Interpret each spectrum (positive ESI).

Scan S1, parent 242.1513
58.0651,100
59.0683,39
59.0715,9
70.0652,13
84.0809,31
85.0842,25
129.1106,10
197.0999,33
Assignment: Fragments with one fitting formula: 84.0809 C5H10N+, 70.0652 C4H8N+, 58.0651 C3H8N+. Often a marker: 84.0809 (lysine or pipecolate immonium); isomers are possible. The spectrum may be mixed. RT = 6.5 min CE 50.

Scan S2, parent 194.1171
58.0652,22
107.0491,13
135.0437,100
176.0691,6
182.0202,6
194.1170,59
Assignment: Precursor loses C3H9N to 135.0437. Fragments with one fitting formula: 107.0491 C7H7O+, 58.0652 C3H8N+. RT = 6.5 min CE 50.

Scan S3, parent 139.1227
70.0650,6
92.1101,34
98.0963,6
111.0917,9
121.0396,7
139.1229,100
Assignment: The ion is C8H15N2+. RT = 6.5 min CE 50.

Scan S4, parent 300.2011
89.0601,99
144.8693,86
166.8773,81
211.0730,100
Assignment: The ion is C12H30NO7+. A better scan would help confirm this. Some main peaks are unassigned, so the spectrum may be mixed. RT = 6.5 min CE 50.

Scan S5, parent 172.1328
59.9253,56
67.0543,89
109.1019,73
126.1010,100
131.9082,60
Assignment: The ion is C9H18NO2+. Some main peaks are unassigned, so the spectrum may be mixed. RT = 6.5 min CE 50.

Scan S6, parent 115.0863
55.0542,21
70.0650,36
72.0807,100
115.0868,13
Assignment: C5H11N2O+; most likely C5H10N2O as [M+H]+. No structure assigned. Estimated probability 0.90. The spectrum may be mixed. RT = 6.5 min CE 50.
Peaks:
- m/z 115.0868 precursor
- m/z 72.0807 C4H10N+ (HNCO lost)
- m/z 70.0650 C4H8N+ (CH3NO lost)
- m/z 55.0542 C4H7+ (CH4N2O lost)

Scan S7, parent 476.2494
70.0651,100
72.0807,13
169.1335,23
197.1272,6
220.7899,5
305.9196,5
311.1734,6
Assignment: [M+H]+ of C23H33N5O6; a weak lead is Pro-Val-Asn-Phe, CC(C)C(NC(=O)C1CCCN1)C(=O)NC(CC(N)=O)C(=O)NC(Cc1ccccc1)C(=O)O or something close to it. Estimated probability 0.51. RT = 6.5 min CE 50.
Peaks:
- m/z 169.1335 C9H17N2O+
- m/z 72.0807 C4H10N+
- m/z 70.0651 C4H8N+
Ranked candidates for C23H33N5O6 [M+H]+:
- Pro-Val-Asn-Phe, CC(C)C(NC(=O)C1CCCN1)C(=O)NC(CC(N)=O)C(=O)NC(Cc1ccccc1)C(=O)O (20%)
- CC(C)C(NC(=O)C1CCCN1)C(=O)NC(Cc1ccccc1)C(=O)NC(CC(N)=O)C(=O)O (in silico) (4%)
- something else (76%)

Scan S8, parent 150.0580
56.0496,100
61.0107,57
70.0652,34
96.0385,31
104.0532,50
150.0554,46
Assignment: C5H12NO2S+; most likely C5H11NO2S as [M+H]+. No structure assigned. Likely class: Carboxylic acids and derivatives. Estimated probability 0.86. RT = 6.5 min CE 50.
Peaks:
- m/z 104.0532 C4H10NS+ (CH2O2 lost)
- m/z 70.0652 C4H8N+ (CH4O2S lost)
- m/z 61.0107 C2H5S+ (C3H7NO2 lost)
- m/z 56.0496 C3H6N+ (C2H6O2S lost)
Ranked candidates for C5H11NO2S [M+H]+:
- Methionine, CSCCC(N)C(=O)O (48%)
- something else (52%)

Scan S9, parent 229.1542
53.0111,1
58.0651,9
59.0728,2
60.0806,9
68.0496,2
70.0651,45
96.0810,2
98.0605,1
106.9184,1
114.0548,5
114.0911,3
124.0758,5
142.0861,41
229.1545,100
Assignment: [M]+ of C11H21N2O3; best candidate, uncertain: Tmap, CC(C(=O)N1CCCC1C(=O)[O-])[N+](C)(C)C. Likely class: Carboxylic acids and derivatives. Estimated probability 0.70. RT = 6.5 min CE 50.
Peaks:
- m/z 229.1545 precursor
- m/z 142.0861 C7H12NO2+ (C4H9NO lost)
- m/z 124.0758 C7H10NO+
- m/z 114.0911 C6H12NO+
- m/z 114.0548 C5H8NO2+
- m/z 96.0810 C6H10N+
- m/z 70.0651 C4H8N+
- m/z 60.0806 C3H10N+
- m/z 58.0651 C3H8N+
Ranked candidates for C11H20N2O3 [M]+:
- Tmap, CC(C(=O)N1CCCC1C(=O)[O-])[N+](C)(C)C (70%)
- something else (30%)

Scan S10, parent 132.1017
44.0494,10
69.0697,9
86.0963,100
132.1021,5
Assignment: Likely Leucine, CC(C)CC(N)C(=O)O or a close isomer (C6H13NO2, [M+H]+). Likely class: Carboxylic acids and derivatives. Estimated probability 0.82. RT = 6.5 min CE 50.
Peaks:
- m/z 132.1021 precursor
- m/z 86.0963 C5H12N+ (CH2O2 lost)
- m/z 69.0697 C5H9+ (CH5NO2 lost)
- m/z 44.0494 C2H6N+ (C4H8O2 lost)
Ranked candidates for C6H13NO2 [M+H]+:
- Leucine, CC(C)CC(N)C(=O)O (82%)
- something else (18%)

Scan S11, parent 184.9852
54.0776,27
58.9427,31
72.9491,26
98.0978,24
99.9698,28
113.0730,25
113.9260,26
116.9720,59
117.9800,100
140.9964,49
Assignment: Likely inorganic or metal-containing ion. Estimated probability 0.80. RT = 6.5 min CE 50.

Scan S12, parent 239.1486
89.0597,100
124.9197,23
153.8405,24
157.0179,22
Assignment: Best ion formula, uncertain: C10H23O6+. Estimated probability 0.86. RT = 6.5 min CE 50.
Peaks:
- m/z 89.0597 C4H9O2+
Ranked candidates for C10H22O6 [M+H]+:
- pentaethylene glycol, OCCOCCOCCOCCOCCO (46%)
- something else (54%)

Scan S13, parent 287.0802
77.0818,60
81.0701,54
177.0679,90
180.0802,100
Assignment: Best ion formula, uncertain: C9H21O6P2+. Some main peaks are unassigned, so the spectrum may be mixed. RT = 6.5 min CE 50.

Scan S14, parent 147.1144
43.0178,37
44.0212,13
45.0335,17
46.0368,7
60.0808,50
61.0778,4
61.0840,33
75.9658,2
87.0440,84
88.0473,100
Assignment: Fragments with one fitting formula: 87.0440 C4H7O2+, 60.0808 C3H10N+, 45.0335 C2H5O+, 43.0178 C2H3O+. The spectrum may be mixed. RT = 6.5 min CE 50.

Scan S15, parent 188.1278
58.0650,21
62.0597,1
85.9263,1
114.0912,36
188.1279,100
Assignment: C9H18NO3+; most likely C9H17NO3 as [M+H]+. No structure assigned. Estimated probability 0.80. RT = 6.5 min CE 50.
Peaks:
- m/z 188.1279 precursor
- m/z 114.0912 C6H12NO+ (C3H6O2 lost)
- m/z 58.0650 C3H8N+

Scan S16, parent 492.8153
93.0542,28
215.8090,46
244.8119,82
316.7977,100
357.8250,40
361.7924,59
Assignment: Likely inorganic or metal-containing ion. Estimated probability 0.65. RT = 6.5 min CE 50.

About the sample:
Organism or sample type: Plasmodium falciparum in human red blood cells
Acquired on: Thermo Orbitrap Exploris 240
Run details: strain: PfD7-GFP; health: infected; treatment: vehicle (DMSO); time: 8 h; material: red blood cells; chromatography: HILIC; Atlantis Premier BEH Z-HILIC (100 x 2.1mm, 1.7um)
Data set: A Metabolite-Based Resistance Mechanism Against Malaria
